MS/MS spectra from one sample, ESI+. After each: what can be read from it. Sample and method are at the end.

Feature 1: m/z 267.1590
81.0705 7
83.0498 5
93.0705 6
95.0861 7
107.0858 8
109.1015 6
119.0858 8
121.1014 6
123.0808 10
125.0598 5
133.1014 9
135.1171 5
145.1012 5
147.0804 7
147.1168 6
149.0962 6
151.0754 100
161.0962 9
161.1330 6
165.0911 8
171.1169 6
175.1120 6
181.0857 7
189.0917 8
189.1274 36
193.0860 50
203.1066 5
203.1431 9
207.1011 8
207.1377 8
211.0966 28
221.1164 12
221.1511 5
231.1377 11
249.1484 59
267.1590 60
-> Likely formula C15H22O4 ([M+H]+, ion C15H23O4+). Confidence 0.80. Elutes at 6.3 min.
Peak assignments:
- 267.1590 = C15H23O4+ (precursor)
- 211.0966 = C11H15O4+ loss of C4H8
- 203.1431 = C14H19O+ loss of CH2O2 + H2O
- 203.1066 = C13H15O2+ loss of C2H8O2
- 193.0860 = C11H13O3+ loss of C4H10O
- 189.1274 = C13H17O+ loss of C2H6O3
- 189.0917 = C12H13O2+ loss of C3H10O2
- 181.0857 = C10H13O3+ loss of C5H10O
- 175.1120 = C12H15O+ loss of C3H8O3
- 171.1169 = C13H15+ loss of C2H8O4
- 165.0911 = C10H13O2+
- 161.1330 = C12H17+
- 161.0962 = C11H13O+
- 151.0754 = C9H11O2+
- 149.0962 = C10H13O+
- 147.1168 = C11H15+
- 147.0804 = C10H11O+
- 135.1171 = C10H15+
- 125.0598 = C7H9O2+
- 123.0808 = C8H11O+
- 121.1014 = C9H13+
- 119.0858 = C9H11+
- 109.1015 = C8H13+
- 107.0858 = C8H11+
- 95.0861 = C7H11+
- 93.0705 = C7H9+
- 83.0498 = C5H7O+
- 81.0705 = C6H9+

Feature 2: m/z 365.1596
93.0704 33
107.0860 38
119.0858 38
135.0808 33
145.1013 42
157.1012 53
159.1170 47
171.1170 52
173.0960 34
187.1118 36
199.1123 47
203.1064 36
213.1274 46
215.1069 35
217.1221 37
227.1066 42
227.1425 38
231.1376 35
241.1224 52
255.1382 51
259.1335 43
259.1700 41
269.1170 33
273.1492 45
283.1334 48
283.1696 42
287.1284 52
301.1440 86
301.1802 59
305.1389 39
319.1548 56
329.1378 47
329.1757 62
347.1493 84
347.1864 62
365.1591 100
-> Likely formula C19H24O7 ([M+H]+, ion C19H25O7+). Confidence 0.88. Elutes at 6.3 min.
Peak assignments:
- 365.1591 = C19H25O7+ (precursor)
- 347.1493 = C19H23O6+ loss of H2O
- 319.1548 = C18H23O5+ loss of CH2O2
- 305.1389 = C17H21O5+ loss of C2H4O2
- 301.1440 = C18H21O4+ loss of CH2O2 + H2O
- 287.1284 = C17H19O4+ loss of C2H6O3
- 283.1334 = C18H19O3+ loss of CH6O4
- 273.1492 = C17H21O3+ loss of C2H4O4
- 259.1700 = C17H23O2+
- 259.1335 = C16H19O3+
- 255.1382 = C17H19O2+
- 241.1224 = C16H17O2+
- 227.1066 = C15H15O2+
- 217.1221 = C14H17O2+
- 215.1069 = C14H15O2+
- 213.1274 = C15H17O+
- 203.1064 = C13H15O2+
- 199.1123 = C14H15O+
- 187.1118 = C13H15O+
- 173.0960 = C12H13O+
- 171.1170 = C13H15+
- 159.1170 = C12H15+
- 157.1012 = C12H13+
- 135.0808 = C9H11O+
- 119.0858 = C9H11+
- 107.0860 = C8H11+
- 93.0704 = C7H9+

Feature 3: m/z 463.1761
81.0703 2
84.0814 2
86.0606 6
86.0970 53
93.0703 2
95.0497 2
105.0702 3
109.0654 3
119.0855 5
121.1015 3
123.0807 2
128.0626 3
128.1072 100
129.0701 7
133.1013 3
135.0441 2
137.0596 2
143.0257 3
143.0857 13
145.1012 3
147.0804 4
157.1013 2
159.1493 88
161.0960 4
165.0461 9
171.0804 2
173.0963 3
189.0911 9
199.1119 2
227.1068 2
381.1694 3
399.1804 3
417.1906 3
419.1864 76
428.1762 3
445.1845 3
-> Ion formula probably C21H33Cl2N2O5+. Confidence 0.72. Elutes at 6.3 min.
Peak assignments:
- 419.1864 = C20H33Cl2N2O3+ loss of CO2
- 189.0911 = C12H13O2+
- 161.0960 = C11H13O+
- 159.1493 = C8H19N2O+
- 147.0804 = C10H11O+
- 143.0857 = C11H11+
- 129.0701 = C10H9+
- 128.1072 = C7H14NO+
- 119.0855 = C9H11+
- 86.0970 = C5H12N+
- 86.0606 = C4H8NO+

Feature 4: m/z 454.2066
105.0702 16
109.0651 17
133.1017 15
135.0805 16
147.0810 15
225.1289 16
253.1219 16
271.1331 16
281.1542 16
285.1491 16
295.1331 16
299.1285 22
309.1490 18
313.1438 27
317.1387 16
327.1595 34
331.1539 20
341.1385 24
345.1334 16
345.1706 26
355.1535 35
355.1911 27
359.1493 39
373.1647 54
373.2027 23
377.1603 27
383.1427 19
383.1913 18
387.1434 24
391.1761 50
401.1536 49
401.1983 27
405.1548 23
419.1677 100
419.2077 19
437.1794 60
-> Likely formula C22H28O9 ([M+NH4]+, ion C22H32NO9+). Confidence 0.96. Elutes at 6.3 min.
Peak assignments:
- 405.1548 = C21H25O8+ loss of CH7NO
- 391.1761 = C21H27O7+ loss of CH5NO2
- 377.1603 = C20H25O7+ loss of C2H7NO2
- 373.1647 = C21H25O6+ loss of CH7NO3
- 359.1493 = C20H23O6+ loss of C2H9NO3
- 345.1706 = C20H25O5+
- 345.1334 = C19H21O6+
- 341.1385 = C20H21O5+
- 327.1595 = C20H23O4+
- 317.1387 = C18H21O5+
- 313.1438 = C19H21O4+
- 309.1490 = C20H21O3+
- 295.1331 = C19H19O3+
- 285.1491 = C18H21O3+
- 281.1542 = C19H21O2+
- 271.1331 = C17H19O3+
- 225.1289 = C16H17O+
- 147.0810 = C10H11O+
- 135.0805 = C9H11O+
- 109.0651 = C7H9O+
- 105.0702 = C8H9+

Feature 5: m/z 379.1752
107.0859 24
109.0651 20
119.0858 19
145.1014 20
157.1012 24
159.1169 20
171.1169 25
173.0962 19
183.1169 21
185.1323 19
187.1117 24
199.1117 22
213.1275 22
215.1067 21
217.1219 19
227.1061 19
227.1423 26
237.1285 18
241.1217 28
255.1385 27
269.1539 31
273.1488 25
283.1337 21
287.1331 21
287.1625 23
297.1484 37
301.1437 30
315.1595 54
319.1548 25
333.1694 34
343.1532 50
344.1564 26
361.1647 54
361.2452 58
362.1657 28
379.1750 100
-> Likely formula C20H26O7 ([M+H]+, ion C20H27O7+). Confidence 0.97. Elutes at 6.4 min.
Peak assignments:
- 379.1750 = C20H27O7+ (precursor)
- 361.1647 = C20H25O6+ loss of H2O
- 319.1548 = C18H23O5+ loss of C2H4O2
- 315.1595 = C19H23O4+ loss of CH2O2 + H2O
- 301.1437 = C18H21O4+ loss of C2H6O3
- 283.1337 = C18H19O3+ loss of C2H8O4
- 273.1488 = C17H21O3+
- 269.1539 = C18H21O2+
- 255.1385 = C17H19O2+
- 237.1285 = C17H17O+
- 215.1067 = C14H15O2+
- 213.1275 = C15H17O+
- 199.1117 = C14H15O+
- 187.1117 = C13H15O+
- 185.1323 = C14H17+
- 183.1169 = C14H15+
- 173.0962 = C12H13O+
- 171.1169 = C13H15+
- 159.1169 = C12H15+
- 157.1012 = C12H13+
- 119.0858 = C9H11+
- 109.0651 = C7H9O+
- 107.0859 = C8H11+

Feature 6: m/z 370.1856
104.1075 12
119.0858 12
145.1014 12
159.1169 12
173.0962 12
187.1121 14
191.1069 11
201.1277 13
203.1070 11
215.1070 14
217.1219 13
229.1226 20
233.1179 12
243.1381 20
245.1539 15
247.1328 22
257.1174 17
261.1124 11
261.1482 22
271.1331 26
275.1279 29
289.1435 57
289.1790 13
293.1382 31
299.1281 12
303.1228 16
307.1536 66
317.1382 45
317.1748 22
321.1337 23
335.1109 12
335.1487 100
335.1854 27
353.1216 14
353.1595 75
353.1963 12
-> Likely formula C18H24O7 ([M+NH4]+, ion C18H28NO7+). Elutes at 6.4 min.

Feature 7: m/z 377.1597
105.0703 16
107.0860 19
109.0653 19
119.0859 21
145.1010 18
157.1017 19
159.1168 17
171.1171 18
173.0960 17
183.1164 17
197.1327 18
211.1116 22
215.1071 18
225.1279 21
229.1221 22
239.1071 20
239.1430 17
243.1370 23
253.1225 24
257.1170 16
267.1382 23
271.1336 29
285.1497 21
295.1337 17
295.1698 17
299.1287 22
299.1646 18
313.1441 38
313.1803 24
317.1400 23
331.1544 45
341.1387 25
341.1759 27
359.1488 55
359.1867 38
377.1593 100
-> Composition C20H25O7+; not identified further. Confidence 1.00. Elutes at 6.4 min.
Peak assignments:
- 377.1593 = C20H25O7+ (precursor)
- 341.1387 = C20H21O5+ loss of 2 H2O
- 331.1544 = C19H23O5+ loss of CH2O2
- 317.1400 = C18H21O5+ loss of C2H4O2
- 313.1441 = C19H21O4+ loss of CH2O2 + H2O
- 299.1646 = C19H23O3+ loss of CH2O4
- 299.1287 = C18H19O4+ loss of C2H6O3
- 295.1337 = C19H19O3+ loss of CH6O4
- 285.1497 = C18H21O3+ loss of C2H4O4
- 271.1336 = C17H19O3+
- 267.1382 = C18H19O2+
- 253.1225 = C17H17O2+
- 239.1430 = C17H19O+
- 239.1071 = C16H15O2+
- 225.1279 = C16H17O+
- 215.1071 = C14H15O2+
- 211.1116 = C15H15O+
- 197.1327 = C15H17+
- 173.0960 = C12H13O+
- 171.1171 = C13H15+
- 159.1168 = C12H15+
- 157.1017 = C12H13+
- 119.0859 = C9H11+
- 109.0653 = C7H9O+
- 107.0860 = C8H11+
- 105.0703 = C8H9+

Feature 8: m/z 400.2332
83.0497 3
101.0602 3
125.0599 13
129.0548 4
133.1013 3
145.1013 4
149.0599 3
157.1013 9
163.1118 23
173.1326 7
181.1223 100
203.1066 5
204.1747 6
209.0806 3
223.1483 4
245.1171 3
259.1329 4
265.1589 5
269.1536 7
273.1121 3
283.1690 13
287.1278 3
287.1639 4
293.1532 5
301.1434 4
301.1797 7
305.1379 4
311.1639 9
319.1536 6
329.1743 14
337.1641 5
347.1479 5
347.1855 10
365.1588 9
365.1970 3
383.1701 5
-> Likely formula C20H30O7 ([M+NH4]+, ion C20H34NO7+). A better scan would help confirm this. Confidence 0.87. Elutes at 6.5 min.
Peak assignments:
- 347.1855 = C20H27O5+ loss of 2 H2O + NH3
- 269.1536 = C18H21O2+
- 265.1589 = C19H21O+
- 204.1747 = C14H22N+
- 203.1066 = C13H15O2+
- 181.1223 = C11H17O2+
- 173.1326 = C13H17+
- 163.1118 = C11H15O+
- 157.1013 = C12H13+
- 125.0599 = C7H9O2+

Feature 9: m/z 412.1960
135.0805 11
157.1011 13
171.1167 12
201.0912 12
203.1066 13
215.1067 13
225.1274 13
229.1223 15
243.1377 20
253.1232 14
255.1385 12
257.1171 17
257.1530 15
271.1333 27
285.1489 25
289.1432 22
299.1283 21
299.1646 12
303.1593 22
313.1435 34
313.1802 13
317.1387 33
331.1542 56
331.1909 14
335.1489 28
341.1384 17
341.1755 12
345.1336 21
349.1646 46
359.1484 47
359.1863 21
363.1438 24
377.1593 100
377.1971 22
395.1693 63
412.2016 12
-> Likely formula C20H26O8 ([M+NH4]+, ion C20H30NO8+). Confidence 0.97. Elutes at 6.5 min.
Peak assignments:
- 412.2016 = C20H30NO8+ (precursor)
- 349.1646 = C19H25O6+ loss of CH5NO2
- 345.1336 = C19H21O6+ loss of CH9NO2
- 341.1384 = C20H21O5+ loss of H9NO3
- 331.1542 = C19H23O5+ loss of CH7NO3
- 317.1387 = C18H21O5+ loss of C2H9NO3
- 313.1435 = C19H21O4+ loss of CH9NO4
- 303.1593 = C18H23O4+
- 299.1646 = C19H23O3+
- 299.1283 = C18H19O4+
- 285.1489 = C18H21O3+
- 271.1333 = C17H19O3+
- 255.1385 = C17H19O2+
- 253.1232 = C17H17O2+
- 229.1223 = C15H17O2+
- 225.1274 = C16H17O+
- 215.1067 = C14H15O2+
- 203.1066 = C13H15O2+
- 201.0912 = C13H13O2+
- 171.1167 = C13H15+
- 157.1011 = C12H13+
- 135.0805 = C9H11O+

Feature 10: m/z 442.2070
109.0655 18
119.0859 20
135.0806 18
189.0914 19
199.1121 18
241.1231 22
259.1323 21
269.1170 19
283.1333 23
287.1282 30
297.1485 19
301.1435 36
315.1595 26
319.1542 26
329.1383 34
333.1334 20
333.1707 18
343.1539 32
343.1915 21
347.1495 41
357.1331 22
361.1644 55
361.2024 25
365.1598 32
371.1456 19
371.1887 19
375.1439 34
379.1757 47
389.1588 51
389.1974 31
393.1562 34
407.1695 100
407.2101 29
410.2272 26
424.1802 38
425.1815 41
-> Likely formula C21H28O9 ([M+NH4]+, ion C21H32NO9+). Elutes at 6.5 min.

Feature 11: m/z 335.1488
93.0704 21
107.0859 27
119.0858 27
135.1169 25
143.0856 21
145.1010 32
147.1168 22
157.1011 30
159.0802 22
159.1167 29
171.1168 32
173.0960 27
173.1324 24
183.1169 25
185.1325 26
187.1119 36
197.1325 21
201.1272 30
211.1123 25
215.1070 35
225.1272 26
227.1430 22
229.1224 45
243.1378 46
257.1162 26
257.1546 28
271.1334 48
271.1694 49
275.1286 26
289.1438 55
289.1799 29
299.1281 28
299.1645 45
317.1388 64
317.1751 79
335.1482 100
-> Likely formula C18H22O6 ([M+H]+, ion C18H23O6+). Confidence 0.74. Elutes at 6.5 min.
Peak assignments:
- 335.1482 = C18H23O6+ (precursor)
- 317.1388 = C18H21O5+ loss of H2O
- 299.1281 = C18H19O4+ loss of 2 H2O
- 289.1438 = C17H21O4+ loss of CH2O2
- 275.1286 = C16H19O4+ loss of C2H4O2
- 271.1334 = C17H19O3+ loss of CH2O2 + H2O
- 257.1546 = C17H21O2+ loss of CH2O4
- 229.1224 = C15H17O2+
- 227.1430 = C16H19O+
- 215.1070 = C14H15O2+
- 211.1123 = C15H15O+
- 201.1272 = C14H17O+
- 197.1325 = C15H17+
- 187.1119 = C13H15O+
- 185.1325 = C14H17+
- 183.1169 = C14H15+
- 173.1324 = C13H17+
- 173.0960 = C12H13O+
- 171.1168 = C13H15+
- 159.1167 = C12H15+
- 159.0802 = C11H11O+
- 157.1011 = C12H13+
- 147.1168 = C11H15+
- 143.0856 = C11H11+
- 135.1169 = C10H15+
- 119.0858 = C9H11+
- 107.0859 = C8H11+
- 93.0704 = C7H9+

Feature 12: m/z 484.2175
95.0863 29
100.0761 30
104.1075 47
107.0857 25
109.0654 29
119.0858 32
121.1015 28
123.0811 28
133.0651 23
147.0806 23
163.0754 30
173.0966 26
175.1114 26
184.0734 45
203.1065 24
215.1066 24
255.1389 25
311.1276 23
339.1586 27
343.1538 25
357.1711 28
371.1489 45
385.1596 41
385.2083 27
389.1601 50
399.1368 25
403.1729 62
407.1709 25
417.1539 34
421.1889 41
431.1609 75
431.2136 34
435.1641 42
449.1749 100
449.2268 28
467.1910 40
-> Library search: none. No formula scored well. By mass alone: 123.0811 C8H11O+, 121.1015 C9H13+, 119.0858 C9H11+, 109.0654 C7H9O+, 107.0857 C8H11+, 104.1075 C5H14NO+, 100.0761 C5H10NO+, 95.0863 C7H11+. Possible markers: 104.1075 (choline). Elutes at 6.5 min.

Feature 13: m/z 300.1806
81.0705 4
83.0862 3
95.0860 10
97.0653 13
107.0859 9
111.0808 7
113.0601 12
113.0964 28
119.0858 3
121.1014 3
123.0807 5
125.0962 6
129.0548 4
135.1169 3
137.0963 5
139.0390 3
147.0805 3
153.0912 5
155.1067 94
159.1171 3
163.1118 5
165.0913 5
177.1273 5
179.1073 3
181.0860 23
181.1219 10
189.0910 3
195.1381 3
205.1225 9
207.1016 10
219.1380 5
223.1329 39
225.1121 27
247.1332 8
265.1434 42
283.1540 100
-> Likely formula C15H22O5 ([M+NH4]+, ion C15H26NO5+). Confidence 0.99. Elutes at 6.5 min.
Peak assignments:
- 247.1332 = C15H19O3+ loss of 2 H2O + NH3
- 225.1121 = C12H17O4+ loss of C3H9NO
- 223.1329 = C13H19O3+ loss of C2H7NO2
- 219.1380 = C14H19O2+ loss of CH7NO3
- 207.1016 = C12H15O3+ loss of C3H11NO2
- 205.1225 = C13H17O2+ loss of C2H9NO3
- 181.0860 = C10H13O3+
- 177.1273 = C12H17O+
- 165.0913 = C10H13O2+
- 163.1118 = C11H15O+
- 155.1067 = C9H15O2+
- 153.0912 = C9H13O2+
- 137.0963 = C9H13O+
- 125.0962 = C8H13O+
- 123.0807 = C8H11O+
- 113.0964 = C7H13O+
- 113.0601 = C6H9O2+
- 111.0808 = C7H11O+
- 107.0859 = C8H11+
- 97.0653 = C6H9O+
- 95.0860 = C7H11+
- 81.0705 = C6H9+

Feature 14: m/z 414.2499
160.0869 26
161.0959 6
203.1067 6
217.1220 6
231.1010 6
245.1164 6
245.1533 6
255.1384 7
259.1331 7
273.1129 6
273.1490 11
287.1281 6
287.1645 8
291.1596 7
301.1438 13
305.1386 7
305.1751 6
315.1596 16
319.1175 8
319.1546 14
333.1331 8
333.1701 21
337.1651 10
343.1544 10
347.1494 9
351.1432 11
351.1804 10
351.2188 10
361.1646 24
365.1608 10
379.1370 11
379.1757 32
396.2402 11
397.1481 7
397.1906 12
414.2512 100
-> Ion formula probably C21H36NO7+. A better scan would help confirm this. Elutes at 6.5 min.

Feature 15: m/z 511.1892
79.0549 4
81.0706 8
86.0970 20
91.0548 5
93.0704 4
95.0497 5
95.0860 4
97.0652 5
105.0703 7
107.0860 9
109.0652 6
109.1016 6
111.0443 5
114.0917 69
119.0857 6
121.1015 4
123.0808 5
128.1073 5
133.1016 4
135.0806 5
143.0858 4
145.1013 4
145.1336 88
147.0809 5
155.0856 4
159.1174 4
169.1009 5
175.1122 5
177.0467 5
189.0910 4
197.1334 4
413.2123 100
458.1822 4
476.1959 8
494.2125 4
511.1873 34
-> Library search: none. Ranked ion formulas (unconfirmed): C30H28ClN4O2+ (96% of fragment height). By mass alone: 128.1073 C7H14NO+, 123.0808 C8H11O+, 119.0857 C9H11+, 114.0917 C6H12NO+, 109.1016 C8H13+, 109.0652 C7H9O+, 107.0860 C8H11+, 105.0703 C8H9+, 95.0497 C6H7O+, 91.0548 C7H7+, 86.0970 C5H12N+, 81.0706 C6H9+. Possible markers: 86.0970 (leucine or isoleucine immonium). Elutes at 6.6 min.

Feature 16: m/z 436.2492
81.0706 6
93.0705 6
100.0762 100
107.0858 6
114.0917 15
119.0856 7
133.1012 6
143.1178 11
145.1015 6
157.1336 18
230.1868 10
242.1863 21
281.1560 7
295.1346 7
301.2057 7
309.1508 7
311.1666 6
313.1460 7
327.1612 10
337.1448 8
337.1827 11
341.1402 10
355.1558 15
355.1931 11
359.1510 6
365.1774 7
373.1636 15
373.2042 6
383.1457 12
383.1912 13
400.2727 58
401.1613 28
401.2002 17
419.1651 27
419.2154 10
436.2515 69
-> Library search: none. No formula scored well. By mass alone: 119.0856 C9H11+, 114.0917 C6H12NO+, 107.0858 C8H11+, 100.0762 C5H10NO+, 93.0705 C7H9+, 81.0706 C6H9+. Elutes at 6.6 min.

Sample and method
MS platform: Q Exactive
Study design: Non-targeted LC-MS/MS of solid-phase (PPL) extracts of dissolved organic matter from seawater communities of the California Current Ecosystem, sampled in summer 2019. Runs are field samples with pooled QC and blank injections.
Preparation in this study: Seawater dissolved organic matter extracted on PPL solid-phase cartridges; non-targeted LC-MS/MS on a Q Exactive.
Run type: pooled QC
Project: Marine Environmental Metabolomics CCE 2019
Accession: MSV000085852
